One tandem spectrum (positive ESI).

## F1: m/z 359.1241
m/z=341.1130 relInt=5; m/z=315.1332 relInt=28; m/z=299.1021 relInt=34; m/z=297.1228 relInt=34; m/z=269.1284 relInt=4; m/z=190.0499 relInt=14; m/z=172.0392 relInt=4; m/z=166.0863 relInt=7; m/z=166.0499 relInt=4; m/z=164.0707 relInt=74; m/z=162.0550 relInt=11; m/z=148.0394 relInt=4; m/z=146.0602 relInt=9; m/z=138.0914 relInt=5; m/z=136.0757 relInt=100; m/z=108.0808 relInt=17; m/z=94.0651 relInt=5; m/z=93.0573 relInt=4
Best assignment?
Reads as calcium adduct ion (CaC12H23N4O6+). Estimated probability 0.51. Observed at 575 s.

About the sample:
Sample origin: Solanum lycopersicum
Mass spectrometer: Q Exactive
Sample: extract: methanol-water (1:1); time: 2 days post planting; material: Seedling; method: Scherzo column, positive ESI, Q Exactive
Project: Tomato Endophyte Positive Mode
Tags: Tomato, Endophyte
